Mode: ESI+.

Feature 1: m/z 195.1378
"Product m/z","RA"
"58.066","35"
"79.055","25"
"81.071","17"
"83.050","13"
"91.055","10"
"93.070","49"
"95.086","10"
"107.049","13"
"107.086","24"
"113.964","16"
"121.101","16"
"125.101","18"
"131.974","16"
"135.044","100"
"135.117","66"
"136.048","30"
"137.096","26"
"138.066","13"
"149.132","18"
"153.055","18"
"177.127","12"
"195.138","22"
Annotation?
Ion formula C12H19O2+; adduct and structure open. Estimated probability 1.00. tR 235 s.
Peaks:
  195.138 precursor
  177.127 C12H17O+ loss of H2O
  149.132 C11H17+ loss of CH2O2
  137.096 C9H13O+ loss of C3H6O
  135.117 C10H15+ loss of C2H4O2
  121.101 C9H13+ loss of C3H6O2
  107.086 C8H11+ loss of C4H8O2
  107.049 C7H7O+ loss of C5H12O
  95.086 C7H11+
  93.070 C7H9+
  91.055 C7H7+
  83.050 C5H7O+
  81.071 C6H9+
  79.055 C6H7+

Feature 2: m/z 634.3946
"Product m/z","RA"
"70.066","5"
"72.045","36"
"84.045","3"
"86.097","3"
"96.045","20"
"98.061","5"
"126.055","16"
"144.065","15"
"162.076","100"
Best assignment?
Tentative formulas, best first: C35H56NO9+ (85% of fragment height). Fragments with one fitting formula: 144.065 C6H10NO3+, 126.055 C6H8NO2+, 96.045 C5H6NO+, 72.045 C3H6NO+. tR 235 s.

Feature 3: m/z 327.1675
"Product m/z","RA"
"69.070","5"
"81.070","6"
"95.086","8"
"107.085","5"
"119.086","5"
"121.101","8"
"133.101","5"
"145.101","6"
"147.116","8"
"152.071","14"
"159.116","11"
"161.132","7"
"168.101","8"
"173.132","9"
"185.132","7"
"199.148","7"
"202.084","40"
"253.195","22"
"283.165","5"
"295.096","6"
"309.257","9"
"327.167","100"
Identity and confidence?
Ion formula probably C17H24N2NaO3+. This scan alone may not settle the call. Estimated probability 0.79. tR 236 s.
Peaks:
  327.167 precursor
  202.084 C10H13NNaO2+
  199.148 C15H19+
  185.132 C14H17+
  173.132 C13H17+
  168.101 C9H14NO2+
  161.132 C12H17+
  159.116 C12H15+
  152.071 C8H10NO2+
  147.116 C11H15+
  145.101 C11H13+
  133.101 C10H13+
  121.101 C9H13+
  119.086 C9H11+
  107.085 C8H11+
  95.086 C7H11+
  81.070 C6H9+
  69.070 C5H9+

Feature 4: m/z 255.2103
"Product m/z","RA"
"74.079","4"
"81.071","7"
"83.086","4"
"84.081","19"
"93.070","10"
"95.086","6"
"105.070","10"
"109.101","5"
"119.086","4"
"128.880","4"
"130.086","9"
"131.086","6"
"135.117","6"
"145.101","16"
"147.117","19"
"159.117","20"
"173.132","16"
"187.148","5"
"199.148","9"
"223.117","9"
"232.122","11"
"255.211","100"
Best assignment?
Losses from the precursor: C4H8 to 199.148, C5H8 to 187.148. Fragments with one fitting formula: 173.132 C13H17+, 159.117 C12H15+, 147.117 C11H15+, 145.101 C11H13+, 135.117 C10H15+, 131.086 C10H11+, 119.086 C9H11+, 109.101 C8H13+, 105.070 C8H9+, 95.086 C7H11+, 93.070 C7H9+, 83.086 C6H11+, 81.071 C6H9+. tR 236 s.

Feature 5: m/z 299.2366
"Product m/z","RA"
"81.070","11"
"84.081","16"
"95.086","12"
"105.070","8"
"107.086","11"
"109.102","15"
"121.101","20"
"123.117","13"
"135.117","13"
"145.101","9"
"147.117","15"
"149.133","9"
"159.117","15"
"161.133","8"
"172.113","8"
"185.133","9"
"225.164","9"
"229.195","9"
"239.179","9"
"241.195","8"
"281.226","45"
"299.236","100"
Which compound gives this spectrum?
Losses from the precursor: H2O to 281.226. Fragments with one fitting formula: 161.133 C12H17+, 159.117 C12H15+, 149.133 C11H17+, 147.117 C11H15+, 135.117 C10H15+, 123.117 C9H15+, 121.101 C9H13+, 109.102 C8H13+, 107.086 C8H11+, 105.070 C8H9+, 95.086 C7H11+, 84.081 C5H10N+, 81.070 C6H9+. Often a marker: 84.081 (lysine or pipecolate immonium); isomers are possible. tR 238 s.

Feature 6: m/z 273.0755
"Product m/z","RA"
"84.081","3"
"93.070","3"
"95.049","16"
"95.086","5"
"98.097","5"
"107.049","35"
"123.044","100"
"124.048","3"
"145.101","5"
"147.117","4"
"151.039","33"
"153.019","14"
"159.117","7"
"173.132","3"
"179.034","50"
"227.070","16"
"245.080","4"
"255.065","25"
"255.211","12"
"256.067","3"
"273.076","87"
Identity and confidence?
Tentatively BIDD:ER0071, O=C1c2c(O)cc(O)cc2OCC1c1ccc(O)cc1 (C15H12O5, [M+H]+). Likely class: Isoflavonoids. Estimated probability 0.51. tR 239 s.
Candidates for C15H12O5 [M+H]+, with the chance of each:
  BIDD:ER0071, O=C1c2c(O)cc(O)cc2OCC1c1ccc(O)cc1 0.51
  6-Hydroxydihydrodaidzein, O=C1c2cc(O)c(O)cc2OCC1c1ccc(O)cc1 0.18
  8-Hydroxydihydrodaidzein, O=C1c2ccc(O)c(O)c2OCC1c1ccc(O)cc1 0.05
  7,8-dihydroxy-3-(4-hydroxyphenyl)-3,4-dihydrochromen-2-one, O=C1Oc2c(ccc(O)c2O)CC1c1ccc(O)cc1 0.04
  not listed 0.22
Peaks:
  273.076 precursor
  255.065 C15H11O4+ loss of H2O
  245.080 C14H13O4+ loss of CO
  227.070 C14H11O3+ loss of CH2O2
  179.034 C9H7O4+ loss of C6H6O
  153.019 C7H5O4+
  151.039 C8H7O3+
  123.044 C7H7O2+
  107.049 C7H7O+
  95.049 C6H7O+

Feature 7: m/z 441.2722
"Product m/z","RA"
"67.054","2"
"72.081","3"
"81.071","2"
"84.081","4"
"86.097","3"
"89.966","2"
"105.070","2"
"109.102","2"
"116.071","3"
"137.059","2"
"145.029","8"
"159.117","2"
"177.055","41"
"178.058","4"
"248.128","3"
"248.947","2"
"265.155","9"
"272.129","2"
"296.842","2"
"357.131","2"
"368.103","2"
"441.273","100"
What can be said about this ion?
Ion C24H38N2NaO4+, likely [M+Na]+ of C24H38N2O4; structure open. Estimated probability 0.73. tR 240 s.
Candidates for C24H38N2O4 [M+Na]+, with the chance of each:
  CCCCCCCCCC(=O)NCCCCNC(=O)C=Cc1ccc(O)c(OC)c1 (in silico) 0.20
  not listed 0.80
Peaks:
  441.273 precursor
  272.129 C16H18NO3+
  265.155 C14H21N2O3+
  248.128 C14H18NO3+
  177.055 C10H9O3+
  159.117 C12H15+
  145.029 C9H5O2+
  116.071 C5H10NO2+
  109.102 C8H13+
  105.070 C8H9+
  86.097 C5H12N+
  84.081 C5H10N+
  81.071 C6H9+
  72.081 C4H10N+
  67.054 C5H7+

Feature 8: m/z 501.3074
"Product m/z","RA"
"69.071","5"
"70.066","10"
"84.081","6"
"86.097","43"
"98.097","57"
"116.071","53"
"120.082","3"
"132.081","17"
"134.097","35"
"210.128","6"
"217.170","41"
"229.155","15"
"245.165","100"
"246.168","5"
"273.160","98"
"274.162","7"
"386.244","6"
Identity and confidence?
Fragments with one fitting formula: 134.097 C9H12N+, 132.081 C9H10N+, 116.071 C5H10NO2+, 98.097 C6H12N+, 86.097 C5H12N+, 84.081 C5H10N+, 70.066 C4H8N+, 69.071 C5H9+. Often a marker: 86.097 (leucine or isoleucine immonium); isomers are possible. tR 241 s.

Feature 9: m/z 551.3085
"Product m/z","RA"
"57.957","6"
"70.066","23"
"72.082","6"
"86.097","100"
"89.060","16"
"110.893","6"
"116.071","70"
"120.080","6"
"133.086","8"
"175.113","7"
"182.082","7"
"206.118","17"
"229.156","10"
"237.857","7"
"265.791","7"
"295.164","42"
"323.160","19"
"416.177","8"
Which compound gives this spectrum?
Tentative formulas, best first: C30H44N2NaO6+ (75% of fragment height). Fragments with one fitting formula: 133.086 C6H13O3+, 116.071 C5H10NO2+, 89.060 C4H9O2+, 86.097 C5H12N+, 70.066 C4H8N+. Often a marker: 89.060 (polyethylene glycol unit), 86.097 (leucine or isoleucine immonium), 70.066 (proline immonium); isomers are possible. tR 243 s.

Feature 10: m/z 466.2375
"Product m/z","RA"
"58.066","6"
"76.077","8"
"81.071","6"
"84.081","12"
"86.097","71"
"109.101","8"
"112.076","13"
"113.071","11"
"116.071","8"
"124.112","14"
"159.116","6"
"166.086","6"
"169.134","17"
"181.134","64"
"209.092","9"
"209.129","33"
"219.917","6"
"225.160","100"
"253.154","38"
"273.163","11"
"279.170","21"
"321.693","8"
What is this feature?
Fragments with one fitting formula: 169.134 C9H17N2O+, 124.112 C8H14N+, 116.071 C5H10NO2+, 113.071 C5H9N2O+, 112.076 C6H10NO+, 109.101 C8H13+, 86.097 C5H12N+, 84.081 C5H10N+, 58.066 C3H8N+. Often a marker: 86.097 (leucine or isoleucine immonium); isomers are possible. tR 243 s.

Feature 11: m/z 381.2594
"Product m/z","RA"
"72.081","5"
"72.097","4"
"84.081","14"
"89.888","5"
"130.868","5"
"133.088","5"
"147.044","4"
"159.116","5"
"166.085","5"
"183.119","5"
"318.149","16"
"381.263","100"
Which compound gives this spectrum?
Fragments with one fitting formula: 84.081 C5H10N+, 72.081 C4H10N+. Often a marker: 84.081 (lysine or pipecolate immonium); isomers are possible. tR 244 s.

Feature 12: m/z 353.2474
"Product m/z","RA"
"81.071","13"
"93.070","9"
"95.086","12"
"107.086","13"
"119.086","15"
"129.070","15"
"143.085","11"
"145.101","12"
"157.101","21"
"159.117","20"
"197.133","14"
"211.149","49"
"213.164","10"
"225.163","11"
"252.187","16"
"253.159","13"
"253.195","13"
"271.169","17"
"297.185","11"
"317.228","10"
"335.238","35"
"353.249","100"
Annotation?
Losses from the precursor: H2O to 335.238, 2 H2O to 317.228, C4H8 to 297.185. Fragments with one fitting formula: 159.117 C12H15+, 157.101 C12H13+, 145.101 C11H13+, 143.085 C11H11+, 129.070 C10H9+, 119.086 C9H11+, 107.086 C8H11+, 95.086 C7H11+, 93.070 C7H9+, 81.071 C6H9+. tR 245 s.

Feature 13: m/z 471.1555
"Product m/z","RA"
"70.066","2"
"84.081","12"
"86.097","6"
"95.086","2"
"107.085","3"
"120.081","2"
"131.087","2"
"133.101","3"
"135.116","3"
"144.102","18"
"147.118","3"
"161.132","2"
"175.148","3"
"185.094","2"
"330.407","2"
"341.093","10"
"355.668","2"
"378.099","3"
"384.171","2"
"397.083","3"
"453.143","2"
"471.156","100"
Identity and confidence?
Fragments with one fitting formula: 147.118 C11H15+, 133.101 C10H13+, 120.081 C8H10N+, 107.085 C8H11+, 95.086 C7H11+, 86.097 C5H12N+, 84.081 C5H10N+. Often a marker: 86.097 (leucine or isoleucine immonium), 84.081 (lysine or pipecolate immonium); isomers are possible. tR 245 s.

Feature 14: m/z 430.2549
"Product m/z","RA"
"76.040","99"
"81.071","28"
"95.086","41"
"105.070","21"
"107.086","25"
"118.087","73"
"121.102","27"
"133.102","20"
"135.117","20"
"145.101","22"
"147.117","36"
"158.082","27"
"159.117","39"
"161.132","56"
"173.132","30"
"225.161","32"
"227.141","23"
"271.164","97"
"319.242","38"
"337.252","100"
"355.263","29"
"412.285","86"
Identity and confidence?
Fragments with one fitting formula: 173.132 C13H17+, 161.132 C12H17+, 159.117 C12H15+, 158.082 C7H12NO3+, 147.117 C11H15+, 145.101 C11H13+, 135.117 C10H15+, 133.102 C10H13+, 121.102 C9H13+, 118.087 C5H12NO2+, 107.086 C8H11+, 105.070 C8H9+, 95.086 C7H11+, 81.071 C6H9+, 76.040 C2H6NO2+. tR 246 s.

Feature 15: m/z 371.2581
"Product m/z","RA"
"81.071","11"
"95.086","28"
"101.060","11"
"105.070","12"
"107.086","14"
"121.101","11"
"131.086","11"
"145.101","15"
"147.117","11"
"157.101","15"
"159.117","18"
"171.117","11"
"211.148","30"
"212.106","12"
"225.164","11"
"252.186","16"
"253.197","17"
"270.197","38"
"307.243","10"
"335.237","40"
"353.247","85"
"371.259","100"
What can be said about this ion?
Ion C24H35O3+, likely [M+H-2H2O]+ of C24H38O5; structure open. Likely class: Steroids and steroid derivatives. Estimated probability 0.76. tR 247 s.
Candidates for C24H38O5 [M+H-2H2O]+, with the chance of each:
  CC(CCC(=O)O)C1CCC2C3C(=CC(O)C12C)C1(C)CCC(O)CC1CC3O 0.12
  CC(CCC(=O)O)C1CCC2C3C(=O)C(O)C4CC(O)CCC4(C)C3CCC12C 0.10
  CC(CCC(=O)O)C1CCC2C3C(O)C=C4CC(O)CCC4(C)C3C(O)CC12C 0.03
  not listed 0.75
Peaks:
  371.259 precursor
  353.247 C24H33O2+ loss of H2O
  335.237 C24H31O+ loss of 2 H2O
  307.243 C23H31+ loss of CH2O2 + H2O
  225.164 C17H21+
  211.148 C16H19+
  171.117 C13H15+
  159.117 C12H15+
  157.101 C12H13+
  147.117 C11H15+
  145.101 C11H13+
  131.086 C10H11+
  121.101 C9H13+
  107.086 C8H11+
  105.070 C8H9+
  101.060 C5H9O2+
  95.086 C7H11+
  81.071 C6H9+

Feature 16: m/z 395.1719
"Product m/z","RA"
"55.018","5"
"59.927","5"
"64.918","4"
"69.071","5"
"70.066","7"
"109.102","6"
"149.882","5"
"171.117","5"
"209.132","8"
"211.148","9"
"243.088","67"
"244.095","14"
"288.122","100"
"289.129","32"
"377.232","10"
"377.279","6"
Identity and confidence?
Ion formula probably C21H23N4O4+. Estimated probability 0.53. tR 249 s.
Peaks:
  288.122 C14H16N4O3+•
  244.095 C12H12N4O2+•
  243.088 C12H11N4O2+
  211.148 C16H19+
  209.132 C16H17+
  171.117 C13H15+
  109.102 C8H13+
  70.066 C4H8N+
  69.071 C5H9+
  55.018 C3H3O+

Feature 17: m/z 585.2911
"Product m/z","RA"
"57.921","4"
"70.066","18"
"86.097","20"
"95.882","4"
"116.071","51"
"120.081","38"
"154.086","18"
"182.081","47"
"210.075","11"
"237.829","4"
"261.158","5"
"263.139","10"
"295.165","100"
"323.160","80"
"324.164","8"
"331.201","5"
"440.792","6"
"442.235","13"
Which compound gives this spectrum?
Ion C30H41N4O8+, likely [M+H]+ of C30H40N4O8; structure open. Estimated probability 0.76. tR 250 s.
Peaks:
  442.235 C24H32N3O5+
  331.201 C19H27N2O3+
  323.160 C16H23N2O5+
  295.165 C15H23N2O4+
  263.139 C14H19N2O3+
  210.075 C8H10N4O3+•
  182.081 C9H12NO3+
  154.086 C8H12NO2+
  120.081 C8H10N+
  116.071 C5H10NO2+
  86.097 C5H12N+
  70.066 C4H8N+

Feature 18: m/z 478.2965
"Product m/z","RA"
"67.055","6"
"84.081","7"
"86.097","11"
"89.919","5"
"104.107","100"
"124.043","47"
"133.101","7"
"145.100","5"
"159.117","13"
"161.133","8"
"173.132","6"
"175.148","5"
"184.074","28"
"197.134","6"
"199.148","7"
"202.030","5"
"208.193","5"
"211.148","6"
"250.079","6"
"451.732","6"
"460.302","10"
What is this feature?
Ion formula probably C27H44NO4S+. This scan alone may not settle the call. Estimated probability 0.74. tR 251 s.
Peaks:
  211.148 C16H19+
  199.148 C15H19+
  184.074 C9H12O4+•
  175.148 C13H19+
  173.132 C13H17+
  161.133 C12H17+
  159.117 C12H15+
  133.101 C10H13+
  124.043 C3H10NO2S+
  104.107 C5H14NO+
  86.097 C5H12N+
  84.081 C5H10N+

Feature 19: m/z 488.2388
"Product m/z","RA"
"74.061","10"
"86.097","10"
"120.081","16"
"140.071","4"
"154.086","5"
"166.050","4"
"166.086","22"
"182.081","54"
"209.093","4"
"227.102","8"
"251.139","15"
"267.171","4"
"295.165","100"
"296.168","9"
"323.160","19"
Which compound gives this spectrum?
Tentative formulas, best first: C25H34N3O7+ (95% of fragment height). Fragments with one fitting formula: 154.086 C8H12NO2+, 120.081 C8H10N+, 86.097 C5H12N+, 74.061 C3H8NO+. Often a marker: 120.081 (phenylalanine immonium); isomers are possible. tR 251 s.

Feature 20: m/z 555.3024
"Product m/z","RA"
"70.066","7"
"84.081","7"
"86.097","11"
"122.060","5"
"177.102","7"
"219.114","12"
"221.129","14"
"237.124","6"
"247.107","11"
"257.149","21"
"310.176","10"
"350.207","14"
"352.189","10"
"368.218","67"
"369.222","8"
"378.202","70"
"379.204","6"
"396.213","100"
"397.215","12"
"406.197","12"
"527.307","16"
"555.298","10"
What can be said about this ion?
Fragments with one fitting formula: 122.060 C7H8NO+, 86.097 C5H12N+, 84.081 C5H10N+, 70.066 C4H8N+. tR 251 s.

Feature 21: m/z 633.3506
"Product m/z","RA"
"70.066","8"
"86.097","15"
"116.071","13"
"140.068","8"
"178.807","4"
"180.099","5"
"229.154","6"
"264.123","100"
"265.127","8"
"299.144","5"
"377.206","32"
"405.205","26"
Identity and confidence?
Fragments with one fitting formula: 116.071 C5H10NO2+, 86.097 C5H12N+. Often a marker: 86.097 (leucine or isoleucine immonium); isomers are possible. tR 252 s.

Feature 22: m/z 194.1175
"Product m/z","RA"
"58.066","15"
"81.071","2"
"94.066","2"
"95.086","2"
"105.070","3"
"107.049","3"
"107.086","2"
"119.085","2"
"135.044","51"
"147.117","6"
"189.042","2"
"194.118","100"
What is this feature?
Tentatively (4-carboxyphenyl)methyl-trimethylazanium, C[N+](C)(C)Cc1ccc(C(=O)O)cc1 (C11H16NO2, [M]+). Estimated probability 0.56. tR 253 s.
Candidates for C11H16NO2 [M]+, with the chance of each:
  (4-carboxyphenyl)methyl-trimethylazanium, C[N+](C)(C)Cc1ccc(C(=O)O)cc1 0.56
  (3-carboxyphenyl)methyl-trimethylazanium, C[N+](C)(C)Cc1cccc(C(=O)O)c1 0.06
  not listed 0.38
Peaks:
  194.118 precursor
  135.044 C8H7O2+ loss of C3H9N
  119.085 C9H11+ loss of C2H5NO2
  107.086 C8H11+ loss of C3H5NO2
  107.049 C7H7O+ loss of C4H9NO
  105.070 C8H9+ loss of C3H7NO2
  94.066 C6H8N+
  81.071 C6H9+
  58.066 C3H8N+

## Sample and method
Source: Rattus norvegicus
Mass spectrometer: Q Exactive
Preparation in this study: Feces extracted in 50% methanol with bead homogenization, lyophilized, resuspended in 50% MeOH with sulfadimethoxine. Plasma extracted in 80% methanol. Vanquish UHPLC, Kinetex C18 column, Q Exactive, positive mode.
Sample: method: C18 reverse phase, positive mode, Q Exactive; treatment: prebiotic diet (GOS and polydextrose); time: time point 1; strain: Sprague Dawley; latitude and longitude as deposited: 42.06 N, 87.67 W; material: feces; extract: methanol-water methanol-water (1:1)
Dataset: ONR Primary - Stool and Plasma
MassIVE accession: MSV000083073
